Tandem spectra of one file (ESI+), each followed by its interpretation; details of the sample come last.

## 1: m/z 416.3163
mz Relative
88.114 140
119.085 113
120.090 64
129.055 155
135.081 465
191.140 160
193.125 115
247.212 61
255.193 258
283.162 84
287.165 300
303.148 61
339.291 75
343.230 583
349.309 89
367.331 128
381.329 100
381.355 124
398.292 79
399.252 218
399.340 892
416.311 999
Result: Small ions: 135.081 C9H11O+, 119.085 C9H11+. No confident formula. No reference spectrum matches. It comes off at 4.3 min.

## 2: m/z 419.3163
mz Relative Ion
57.072 36
71.087 109
85.101 76 C6H13+
127.148 105 C9H19+
149.022 698 C8H5O3+
167.033 45 C8H7O4+
275.164 192 C17H23O3+ (C9H20O lost)
293.176 125 C17H25O4+ (C9H18 lost)
419.317 999 precursor
Result: Likely Diisononyl phthalate, CC(C)CCCCCCOC(=O)c1ccccc1C(=O)OCCCCCCC(C)C or a close isomer (C26H42O4, [M+H]+). It comes off at 4.4 min.
Structure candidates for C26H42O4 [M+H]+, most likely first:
Diisononyl phthalate, CC(C)CCCCCCOC(=O)c1ccccc1C(=O)OCCCCCCC(C)C (76%)
Bis(3,5,5-trimethylhexyl) phthalate, CC(CCOC(=O)c1ccccc1C(=O)OCCC(C)CC(C)(C)C)CC(C)(C)C (8%)
something else (16%)

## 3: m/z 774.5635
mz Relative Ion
184.072 185 C5H15NO4P+
756.552 659 C42H79NO8P+ (H2O lost)
774.562 999 precursor
Result: A weak lead: PC 34:2;O, C42H80NO9P, [M+H]+. This scan alone may not settle the call. It comes off at 4.4 min.

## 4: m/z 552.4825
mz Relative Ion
89.060 23
133.088 24
165.090 22 C10H13O2+
177.116 20
283.173 49
375.325 10
385.285 11
387.346 15
419.383 22
447.417 12
451.307 17
476.229 58
492.333 10
494.226 53
494.253 29
499.451 87
517.350 26
517.463 155
535.459 494 C30H63O7+ (NH3 lost)
535.495 44
552.481 999 precursor
Result: Tentatively CCCCCCCCCCCCCCCCCCOCCOCCOCCOCCOCCOCCO or a related isomer (C30H62O7, [M+NH4]+). It comes off at 4.4 min.
Structure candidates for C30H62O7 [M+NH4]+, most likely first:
CCCCCCCCCCCCCCCCCCOCCOCCOCCOCCOCCOCCO (66%)
something else (34%)

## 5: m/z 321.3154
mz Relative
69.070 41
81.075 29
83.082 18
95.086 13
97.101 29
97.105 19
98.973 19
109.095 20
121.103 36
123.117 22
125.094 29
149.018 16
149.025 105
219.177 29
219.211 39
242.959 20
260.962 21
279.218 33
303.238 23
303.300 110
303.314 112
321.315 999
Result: Best ion formula, uncertain: C22H41O+. This ion alone may not settle the call. It comes off at 4.5 min.

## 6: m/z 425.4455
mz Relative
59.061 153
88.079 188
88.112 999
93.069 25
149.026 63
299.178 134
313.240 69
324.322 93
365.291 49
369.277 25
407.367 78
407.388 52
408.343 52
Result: Small ions: 88.112 C5H14N+, 59.061 C2H7N2+. Ranked ion formulas (unconfirmed): C27H57N2O+ 0.22. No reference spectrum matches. It comes off at 4.5 min.

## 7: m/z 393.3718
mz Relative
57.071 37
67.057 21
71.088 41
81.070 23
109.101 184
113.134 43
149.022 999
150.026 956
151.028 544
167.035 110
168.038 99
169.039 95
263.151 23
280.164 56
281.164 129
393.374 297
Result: Best ion formula, uncertain: C26H49O2+. This ion alone may not settle the call. Some main peaks are unassigned, so the spectrum may be mixed. It comes off at 4.6 min.

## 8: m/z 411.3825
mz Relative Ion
55.058 10
57.071 10
67.056 64
71.088 10
81.071 31
83.087 14
109.101 509 C8H13+
127.111 107 C8H15O+
189.156 15
267.270 54
393.267 11
393.371 208 C26H49O2+ (H2O lost)
394.283 11
411.382 999 precursor
Result: Ion formula C26H51O3+; adduct and structure open. This scan alone may not settle the call. It comes off at 4.6 min.

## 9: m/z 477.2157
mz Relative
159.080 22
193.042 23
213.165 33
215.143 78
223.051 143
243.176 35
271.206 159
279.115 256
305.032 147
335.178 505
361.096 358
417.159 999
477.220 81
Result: Ranked ion formulas (unconfirmed): C31H29N2O3+ 0.14. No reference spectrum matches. It comes off at 4.6 min.

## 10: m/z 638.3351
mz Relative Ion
215.142 25
223.051 56 C11H12O3P+
271.205 63 C19H27O+
279.114 73 C15H20O3P+
335.176 103
397.058 24
453.122 112 C21H27O7P2+ (C12H27N lost)
509.183 288 C25H35O7P2+ (C8H19N lost)
565.246 322 C29H43O7P2+ (C4H11N lost)
621.308 999 C33H51O7P2+ (NH3 lost)
638.335 149 precursor
Result: Best ion formula, uncertain: C33H54NO7P2+. It comes off at 4.6 min.
Structure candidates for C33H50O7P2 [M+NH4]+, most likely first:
CC(C)(C)c1ccc(OP2OCC3(CO2)COP(=O)(Oc2ccc(C(C)(C)C)cc2C(C)(C)C)OC3)c(C(C)(C)C)c1 (39%)
something else (61%)

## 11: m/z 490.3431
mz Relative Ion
249.067 42 C13H14O3P+
305.133 103
361.194 479 C21H30O3P+ (C8H19N lost)
417.256 403 C25H38O3P+ (C4H11N lost)
473.317 999 C29H46O3P+ (NH3 lost)
490.338 101
Result: Best ion formula, uncertain: C29H49NO3P+. It comes off at 4.6 min.
Structure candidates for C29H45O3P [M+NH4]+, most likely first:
bis(2,4-ditert-butylphenyl) methyl phosphite, COP(Oc1ccc(C(C)(C)C)cc1C(C)(C)C)Oc1ccc(C(C)(C)C)cc1C(C)(C)C (30%)
CC(C)(C)c1ccc(OP(C)(=O)Oc2ccc(C(C)(C)C)cc2C(C)(C)C)c(C(C)(C)C)c1 (11%)
something else (59%)

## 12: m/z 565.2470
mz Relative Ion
215.141 26
223.051 139
271.206 42 C19H27O+
279.113 95
297.126 14
335.175 75
397.060 34 C17H19O7P2+ (C12H24 lost)
413.325 19
431.335 22
453.122 184 C21H27O7P2+ (C8H16 lost)
509.184 662 C25H35O7P2+ (C4H8 lost)
565.245 999 precursor
Result: Best ion formula, uncertain: C29H43O7P2+. It comes off at 4.7 min.

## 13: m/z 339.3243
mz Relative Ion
57.073 23
59.062 27
71.087 24
81.070 15 C6H9+
83.087 11
85.103 15
95.086 27 C7H11+
97.102 16 C7H13+
109.102 18
111.116 12 C8H15+
123.117 15 C9H15+
137.131 10 C10H17+
158.996 12
219.017 12
249.251 11
249.266 10
256.964 15
267.268 119 C18H35O+ (C4H8O lost)
279.060 9
283.175 10
322.322 22
339.328 999 precursor
Result: Best ion formula, uncertain: C22H43O2+. It comes off at 4.9 min.

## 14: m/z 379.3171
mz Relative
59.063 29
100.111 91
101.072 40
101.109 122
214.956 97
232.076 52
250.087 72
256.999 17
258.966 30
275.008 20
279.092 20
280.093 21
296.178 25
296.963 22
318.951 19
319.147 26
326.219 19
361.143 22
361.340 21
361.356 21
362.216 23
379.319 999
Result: Ion formula C22H44NaO3+; adduct and structure open. This ion alone may not settle the call. It comes off at 4.9 min.

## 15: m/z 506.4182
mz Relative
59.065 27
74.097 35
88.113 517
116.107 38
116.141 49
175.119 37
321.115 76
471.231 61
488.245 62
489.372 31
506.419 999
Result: Small ions: 116.107 C6H14NO+, 88.113 C5H14N+, 74.097 C4H12N+. Ranked ion formulas (unconfirmed): C31H56NO4+ 0.43. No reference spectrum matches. It comes off at 5.0 min.

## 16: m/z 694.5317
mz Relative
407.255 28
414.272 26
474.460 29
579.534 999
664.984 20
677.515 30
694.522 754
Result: Reads as inorganic or metal-containing ion. It comes off at 5.0 min.

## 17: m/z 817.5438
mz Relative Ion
163.111 44 C11H15O+
219.174 95 C15H23O+
470.232 41 C30H32NO4+
503.301 17
526.291 23
576.271 138 C32H38N3O7+
632.334 239 C36H46N3O7+ (C12H27N lost)
638.449 25
688.393 601 C40H54N3O7+ (C8H19N lost)
697.525 63
713.494 31
744.457 147 C44H62N3O7+ (C4H11N lost)
757.530 32 C46H69N4O5+ (C2H4O2 lost)
759.587 27
800.524 67 C48H70N3O7+ (NH3 lost)
817.545 999 precursor
Result: Best ion formula, uncertain: C48H73N4O7+. This scan alone may not settle the call. It comes off at 5.1 min.

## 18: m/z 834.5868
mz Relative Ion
236.237 100 C16H30N+
264.268 44 C18H34N+
474.466 75 C32H60NO+
492.477 571 C32H62NO2+
510.487 110 C32H64NO3+
654.532 30 C38H72NO7+ (C6H12O6 lost)
774.518 16
816.581 691 C44H82NO12+ (H2O lost)
834.591 999 precursor
Result: A weak lead: Hex2Cer 32:1;O2, C44H83NO13, [M+H]+. It comes off at 5.2 min.

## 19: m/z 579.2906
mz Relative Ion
301.140 999 C16H22NaO4+
579.296 199 precursor
Result: Best ion formula, uncertain: C32H44NaO8+. It comes off at 5.2 min.

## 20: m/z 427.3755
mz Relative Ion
97.069 30
97.100 20
105.029 42
121.101 34
139.112 168 C9H15O+
149.020 125
149.100 87
179.004 41
185.117 999 C10H17O3+
203.122 87
297.244 53 C18H33O3+ (C8H18O lost)
315.245 243
315.269 70
392.387 20
410.356 52
410.372 103
410.403 263
427.375 994 precursor
Result: Ion C26H51O4+, likely [M+H]+ of C26H50O4; structure open. This scan alone may not settle the call. It comes off at 5.3 min.
Structure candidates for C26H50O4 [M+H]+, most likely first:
Dioctyl sebacate, CCCCCCCCOC(=O)CCCCCCCCC(=O)OCCCCCCCC (25%)
bis (2ethylhexyl) sebacate, CCCCC(CC)COC(=O)CCCCCCCCC(=O)OCC(CC)CCCC (6%)
something else (69%)

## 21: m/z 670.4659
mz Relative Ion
119.086 216 C9H11+
385.293 40
519.368 54 C31H51O6+ (C9H13NO lost)
533.351 32
653.440 999 C40H61O7+ (NH3 lost)
670.467 448 precursor
Result: Ion C40H64NO7+, likely [M+NH4]+ of C40H60O7; structure open. It comes off at 5.3 min.
Structure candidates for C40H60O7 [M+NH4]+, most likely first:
CCCCCCCCCCCCCCCCCC(=O)OCC(O)C1OC(c2ccc(C)cc2)OC2COC(c3ccc(C)cc3)OC21 (30%)
CCCCCCCCCCCCCCCCCC(=O)OCC(O)C1OC(c2ccc(C)c(C)c2)OC2COC(c3ccccc3)OC21 (in silico) (3%)
CCCCCCCCCCCCCCCC(=O)OCC(O)C1OC(c2ccc(CC)cc2)OC2COC(c3ccc(CC)cc3)OC21 (in silico) (3%)
something else (64%)

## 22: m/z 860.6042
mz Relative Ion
262.253 111 C18H32N+
264.268 20
280.256 13
413.266 41 C26H37O4+
414.271 24
488.489 18
500.488 56
518.492 568 C34H64NO2+
536.504 106 C34H66NO3+
680.543 38 C40H74NO7+ (C6H12O6 lost)
724.561 18
800.521 27
801.480 14
802.551 34
842.597 629 C46H84NO12+ (H2O lost)
860.608 999 precursor
Result: A weak lead: Hex2Cer 34:2;O2, C46H85NO13, [M+H]+. It comes off at 5.4 min.

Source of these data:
Study organism: Homo sapiens
Method: reversed-phase LC-MS QTOF positive mode
Neuropathy: no neuropathy
Clinical group: Diabetic
Data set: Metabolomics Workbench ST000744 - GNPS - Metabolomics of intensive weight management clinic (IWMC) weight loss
